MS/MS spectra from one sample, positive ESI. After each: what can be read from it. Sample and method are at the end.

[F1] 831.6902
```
86.117 ... 8
124.999 ... 11
156.902 ... 8
161.116 ... 9 (C8H17O3+)
166.058 ... 10
184.073 ... 100 (C5H15NO4P+)
185.076 ... 14
196.815 ... 8
239.233 ... 9
290.089 ... 10
315.204 ... 11 (C12H32N2O5P+)
468.031 ... 8
482.331 ... 10
510.289 ... 10
689.640 ... 22
694.437 ... 10
776.592 ... 13
831.699 ... 8 (precursor)
```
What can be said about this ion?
Tentative composition C47H96N2O7P+. Retention time: 460 s.

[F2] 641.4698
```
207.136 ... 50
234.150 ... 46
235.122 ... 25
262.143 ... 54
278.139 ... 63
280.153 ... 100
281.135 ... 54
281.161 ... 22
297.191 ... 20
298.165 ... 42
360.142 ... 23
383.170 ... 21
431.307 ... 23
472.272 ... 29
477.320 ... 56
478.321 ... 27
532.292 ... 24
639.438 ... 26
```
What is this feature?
No confident formula. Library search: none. Retention time: 578 s.

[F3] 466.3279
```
98.985 ... 16 (H4O4P+)
109.067 ... 9
129.135 ... 8
135.082 ... 8
135.117 ... 8 (C10H15+)
144.028 ... 8
151.074 ... 11
155.010 ... 10 (C3H8O5P+)
185.038 ... 8
204.923 ... 8
242.287 ... 9
243.132 ... 8
294.314 ... 100 (C20H40N+ loss of C3H9O6P)
295.318 ... 14
312.329 ... 14
392.278 ... 13
464.306 ... 8
466.333 ... 8 (precursor)
```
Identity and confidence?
Tentatively the lipid LPE O-18:1 (C23H48NO6P, [M+H]+). A better scan would help confirm this. Retention time: 456 s.

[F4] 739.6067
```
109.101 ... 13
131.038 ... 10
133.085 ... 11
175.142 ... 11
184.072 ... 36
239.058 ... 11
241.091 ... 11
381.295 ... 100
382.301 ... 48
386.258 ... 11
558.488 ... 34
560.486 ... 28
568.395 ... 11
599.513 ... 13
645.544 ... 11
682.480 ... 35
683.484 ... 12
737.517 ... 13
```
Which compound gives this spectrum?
By mass alone: 109.101 C8H13+. No confident formula. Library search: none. Retention time: 552 s.

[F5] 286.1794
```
91.054 ... 12 (C7H7+ loss of C11H17NO2)
125.097 ... 14 (C8H13O+ loss of C10H11NO)
132.045 ... 14 (C8H6NO+ loss of C10H18O)
132.993 ... 13
146.059 ... 33 (C9H8NO+ loss of C9H16O)
147.061 ... 14
152.003 ... 12
175.062 ... 71
176.067 ... 13
176.091 ... 12
186.055 ... 100 (C11H8NO2+ loss of C7H16)
187.060 ... 21
188.072 ... 32 (C11H10NO2+ loss of C7H14)
188.101 ... 17
189.073 ... 12
202.096 ... 15
284.298 ... 13
286.179 ... 35 (precursor)
```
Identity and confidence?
Tentative composition C18H24NO2+. Retention time: 575 s.
Chance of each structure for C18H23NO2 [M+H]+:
- 1-hydroxy-2-(non-1-en-1-yl)quinolin-4-one, CCCCCCCC=Cc1cc(=O)c2ccccc2n1O 0.18
- 1-hydroxy-2-[(E)-non-2-enyl]quinolin-4-one, CCCCCCC=CCc1cc(=O)c2ccccc2n1O 0.04
- not listed 0.78

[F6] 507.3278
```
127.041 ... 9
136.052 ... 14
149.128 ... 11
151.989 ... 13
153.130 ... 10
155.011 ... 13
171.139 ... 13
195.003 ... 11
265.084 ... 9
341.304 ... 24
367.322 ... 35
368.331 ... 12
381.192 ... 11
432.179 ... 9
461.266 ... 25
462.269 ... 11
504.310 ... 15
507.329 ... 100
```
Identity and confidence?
Tentative composition C27H48NaO7+. Another ion of the same compound would help confirm this. Retention time: 448 s.

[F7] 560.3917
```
179.068 ... 8 (C8H12NaO3+)
181.123 ... 18 (C11H17O2+)
197.078 ... 18 (C8H14NaO4+)
199.096 ... 7 (C10H15O4+)
216.101 ... 6
235.101 ... 7
236.127 ... 25
318.131 ... 6 (C15H21NNaO5+)
334.131 ... 8
336.139 ... 7 (C15H23NNaO6+)
388.243 ... 11 (C21H35NNaO4+ loss of C10H20O2)
446.253 ... 12 (C23H37NNaO6+ loss of C8H18)
448.268 ... 39 (C23H39NNaO6+ loss of C8H16)
449.266 ... 13
450.272 ... 8
451.238 ... 6
558.379 ... 13
560.391 ... 100 (precursor)
```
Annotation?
Ion C31H55NNaO6+, likely [M+Na]+ of C31H55NO6; structure open. A better scan would help confirm this. Retention time: 577 s.

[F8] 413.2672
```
79.054 ... 12 (C6H7+)
110.060 ... 11
123.117 ... 13 (C9H15+)
132.077 ... 11
171.011 ... 11
189.016 ... 51 (C8H6NaO4+)
227.180 ... 11 (C17H23+ loss of C7H15NaO4)
257.230 ... 11
260.168 ... 13
301.141 ... 100 (C16H22NaO4+ loss of C8H16)
302.144 ... 13
302.202 ... 13
303.146 ... 10
313.255 ... 11 (C22H33O+ loss of C2H5NaO3)
372.967 ... 12
393.788 ... 11
411.338 ... 17
413.265 ... 53 (precursor)
```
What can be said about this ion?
[M+Na]+ of C24H38O4; a weak lead is Dioctyl Phthalate, CCCCCCCCOC(=O)c1ccccc1C(=O)OCCCCCCCC or something close to it. Retention time: 586 s.
Chance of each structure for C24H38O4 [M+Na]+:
- Dioctyl Phthalate, CCCCCCCCOC(=O)c1ccccc1C(=O)OCCCCCCCC 0.56
- Diisooctyl phthalate, CC(C)CCCCCOC(=O)c1ccccc1C(=O)OCCCCCC(C)C 0.08
- CCCCCCC(C)OC(=O)c1ccccc1C(=O)OC(C)CCCCCC 0.03
- not listed 0.33

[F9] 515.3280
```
105.032 ... 12 (C7H5O+)
144.105 ... 12
147.116 ... 11 (C11H15+)
177.086 ... 12
197.036 ... 28 (C9H10O3P+)
202.070 ... 11
209.075 ... 11
256.261 ... 19
267.139 ... 12
279.236 ... 11
291.077 ... 41 (C15H16O4P+)
347.141 ... 60 (C19H24O4P+ loss of C12H24)
348.141 ... 16
403.203 ... 100 (C23H32O4P+ loss of C8H16)
404.212 ... 32
405.205 ... 14
459.265 ... 40 (C27H40O4P+ loss of C4H8)
460.266 ... 24
```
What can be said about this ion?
Tentative composition C31H48O4P+. Retention time: 573 s.

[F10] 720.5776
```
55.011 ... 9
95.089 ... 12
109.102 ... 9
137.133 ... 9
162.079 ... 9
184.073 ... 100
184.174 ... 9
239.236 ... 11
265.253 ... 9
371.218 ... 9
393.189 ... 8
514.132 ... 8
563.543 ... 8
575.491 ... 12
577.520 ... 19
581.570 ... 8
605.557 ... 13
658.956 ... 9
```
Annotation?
By mass alone: 137.133 C10H17+, 109.102 C8H13+. No confident formula. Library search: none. Retention time: 502 s.

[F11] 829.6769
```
116.070 ... 6 (C5H10NO2+)
117.088 ... 6
125.001 ... 6
164.997 ... 6
167.121 ... 6
184.074 ... 100 (C5H15NO4P+)
233.172 ... 6
235.140 ... 8
313.350 ... 7
381.297 ... 7
465.331 ... 7 (C24H50O6P+)
528.241 ... 7
637.433 ... 6
639.035 ... 7
690.658 ... 7 (C41H89NO4P+ loss of C6H5NO3)
691.638 ... 12
718.988 ... 7
766.560 ... 6
```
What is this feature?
Ion C47H94N2O7P+, likely [M+H]+ of C47H93N2O7P; structure open. Retention time: 453 s.

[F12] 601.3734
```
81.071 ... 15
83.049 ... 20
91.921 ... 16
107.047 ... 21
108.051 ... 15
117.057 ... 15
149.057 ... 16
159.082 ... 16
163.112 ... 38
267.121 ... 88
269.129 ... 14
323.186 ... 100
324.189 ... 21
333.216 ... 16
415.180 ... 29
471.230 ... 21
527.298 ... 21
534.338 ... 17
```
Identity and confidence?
Tentative composition C35H53O8+. A better scan would help confirm this. Retention time: 513 s.

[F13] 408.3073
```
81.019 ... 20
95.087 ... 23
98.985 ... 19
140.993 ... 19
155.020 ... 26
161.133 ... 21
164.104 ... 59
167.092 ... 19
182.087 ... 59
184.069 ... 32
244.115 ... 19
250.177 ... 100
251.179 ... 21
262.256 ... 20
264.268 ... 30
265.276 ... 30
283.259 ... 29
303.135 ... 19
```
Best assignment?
Tentative composition C24H42NO4+. A better scan would help confirm this. Retention time: 538 s.

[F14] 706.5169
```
99.082 ... 8
108.085 ... 7
117.092 ... 18
137.108 ... 8
147.127 ... 8
175.134 ... 9 (C9H19O3+)
184.074 ... 100 (C5H15NO4P+)
185.074 ... 9
204.160 ... 9 (C10H22NO3+)
233.174 ... 18
291.210 ... 7
562.498 ... 13
563.504 ... 10
565.552 ... 10
605.548 ... 14
606.553 ... 15
703.449 ... 15
703.563 ... 9
```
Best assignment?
Tentative composition C41H73NO6P+. Retention time: 565 s.

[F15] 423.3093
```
121.103 ... 10
139.034 ... 11
150.064 ... 8
153.054 ... 21 (C8H9O3+)
163.016 ... 9
181.053 ... 9
191.106 ... 14 (C12H15O2+)
195.120 ... 10
209.116 ... 100 (C12H17O3+)
211.057 ... 8
211.121 ... 9
219.091 ... 10
233.157 ... 11
237.112 ... 17 (C13H17O4+ loss of C12H26O)
264.090 ... 10
283.176 ... 8
326.304 ... 13
366.312 ... 9
```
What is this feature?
Tentative composition C25H43O5+. A better scan would help confirm this. Retention time: 538 s.

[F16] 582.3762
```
98.986 ... 24
106.051 ... 24
122.917 ... 21
123.117 ... 29 (C9H15+)
143.123 ... 18
155.014 ... 51
173.021 ... 35 (C3H10O6P+)
214.124 ... 20 (C14H16NO+)
244.129 ... 26 (C8H23NO5P+)
260.132 ... 19
324.328 ... 21 (C21H42NO+)
325.218 ... 21
397.369 ... 100 (C25H49O3+ loss of C3H8NO6P)
398.375 ... 47
399.375 ... 19
410.353 ... 25
411.369 ... 35
477.336 ... 28 (C25H50O6P+ loss of C3H7NO3)
```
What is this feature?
Tentatively the lipid PS O-22:0 (C28H56NO9P, [M+H]+). Retention time: 524 s.

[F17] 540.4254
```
78.013 ... 10
78.881 ... 9
100.951 ... 8
101.025 ... 14
102.091 ... 18 (C5H12NO+)
103.093 ... 9
123.117 ... 34 (C9H15+)
128.109 ... 11
138.093 ... 10
184.075 ... 23 (C12H10NO+)
233.825 ... 9
283.263 ... 67 (C18H35O2+)
284.266 ... 19
301.300 ... 15
340.321 ... 100 (C21H42NO2+)
341.324 ... 36
366.345 ... 12
540.427 ... 33 (precursor)
```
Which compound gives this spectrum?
Tentative composition C31H58NO6+. Retention time: 472 s.

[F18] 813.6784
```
86.095 ... 14
88.048 ... 11
124.997 ... 10 (C4HN2O3+)
133.082 ... 11
146.979 ... 9
184.074 ... 100 (C5H15NO4P+)
185.077 ... 11
330.750 ... 9
397.199 ... 10
430.222 ... 9
619.458 ... 10
619.527 ... 10
620.319 ... 9
628.595 ... 9
633.619 ... 10
710.156 ... 10
753.576 ... 9
809.670 ... 10
```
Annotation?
Tentative composition C47H94N2O6P+. A better scan would help confirm this. Retention time: 445 s.

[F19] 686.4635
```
57.043 ... 12
107.050 ... 12 (C7H7O+)
149.061 ... 14
158.132 ... 12
166.092 ... 12
172.887 ... 13
184.072 ... 17
219.172 ... 23
238.220 ... 12
279.123 ... 77 (C15H19O5+)
280.124 ... 21
335.185 ... 33 (C19H27O5+)
385.282 ... 17
445.187 ... 100 (C24H29O8+)
446.188 ... 37
501.261 ... 14
502.241 ... 12 (C27H36NO8+ loss of C13H28)
549.487 ... 27
```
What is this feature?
Ion formula C40H64NO8+; adduct and structure open. A better scan would help confirm this. Retention time: 556 s.

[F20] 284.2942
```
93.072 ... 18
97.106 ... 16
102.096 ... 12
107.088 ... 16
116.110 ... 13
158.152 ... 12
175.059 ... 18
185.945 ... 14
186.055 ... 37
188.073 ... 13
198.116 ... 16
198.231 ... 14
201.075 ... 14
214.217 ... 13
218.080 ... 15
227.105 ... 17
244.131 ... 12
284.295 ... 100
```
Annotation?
Ion formula C18H38NO+; adduct and structure open. A better scan would help confirm this. Some main peaks are unassigned, so the spectrum may be mixed. Retention time: 546 s.

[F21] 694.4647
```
140.908 ... 8
146.106 ... 9
157.099 ... 9
184.073 ... 100 (C5H15NO4P+)
184.112 ... 8 (C13H14N+)
185.069 ... 15
190.113 ... 7
196.129 ... 7
219.209 ... 8 (C16H27+)
240.126 ... 8
304.164 ... 8
313.262 ... 7
334.797 ... 7
342.228 ... 10 (C18H32NO5+)
381.033 ... 8
409.310 ... 8 (C21H46O5P+)
550.490 ... 17
633.859 ... 7
```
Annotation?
Ion C35H69NO10P+, likely [M+H]+ of C35H68NO10P; structure open. Retention time: 484 s.
Chance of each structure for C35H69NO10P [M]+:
- CCCCCCCCCCCC(=O)OC1C(COP(=O)(O)OCC[N+](C)(C)C)OC(OC)C1OC(=O)CCCCCCCCCCC 0.18
- not listed 0.82

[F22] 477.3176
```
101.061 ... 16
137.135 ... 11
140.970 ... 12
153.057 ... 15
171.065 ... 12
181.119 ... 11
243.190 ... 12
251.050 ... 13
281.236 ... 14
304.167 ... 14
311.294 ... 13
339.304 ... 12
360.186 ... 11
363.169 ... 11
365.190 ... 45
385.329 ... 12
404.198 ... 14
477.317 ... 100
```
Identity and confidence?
By mass alone: 101.061 C5H9O2+. No confident formula. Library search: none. Retention time: 579 s.

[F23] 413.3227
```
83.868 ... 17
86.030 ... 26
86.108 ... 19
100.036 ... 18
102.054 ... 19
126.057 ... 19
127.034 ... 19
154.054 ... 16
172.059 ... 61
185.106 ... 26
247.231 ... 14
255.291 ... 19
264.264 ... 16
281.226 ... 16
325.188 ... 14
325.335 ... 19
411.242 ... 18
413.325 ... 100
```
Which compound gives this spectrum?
By mass alone: 102.054 C4H8NO2+. No confident formula. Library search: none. Retention time: 516 s.

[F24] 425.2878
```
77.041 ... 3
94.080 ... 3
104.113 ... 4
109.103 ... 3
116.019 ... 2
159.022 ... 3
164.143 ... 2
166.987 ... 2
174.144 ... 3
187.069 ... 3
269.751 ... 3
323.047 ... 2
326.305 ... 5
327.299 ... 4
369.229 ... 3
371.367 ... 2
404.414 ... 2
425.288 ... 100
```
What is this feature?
Tentative composition C22H42NaO6+. Another ion of the same compound would help confirm this. Retention time: 515 s.

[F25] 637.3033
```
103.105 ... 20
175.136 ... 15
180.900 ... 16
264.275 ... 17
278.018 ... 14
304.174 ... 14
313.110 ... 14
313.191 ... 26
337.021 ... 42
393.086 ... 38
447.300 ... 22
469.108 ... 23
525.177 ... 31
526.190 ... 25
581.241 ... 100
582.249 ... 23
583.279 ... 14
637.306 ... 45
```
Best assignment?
Neutral losses: C4H8 to 581.241. No confident formula. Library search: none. Retention time: 521 s.

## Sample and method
Study organism: Homo sapiens
Mass spectrometer: maXis
Preparation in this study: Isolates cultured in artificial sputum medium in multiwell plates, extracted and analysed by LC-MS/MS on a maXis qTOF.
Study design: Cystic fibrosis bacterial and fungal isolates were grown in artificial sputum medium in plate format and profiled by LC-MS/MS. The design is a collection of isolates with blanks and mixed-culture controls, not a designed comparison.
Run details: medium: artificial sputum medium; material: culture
Study: CF Strains ASM Media
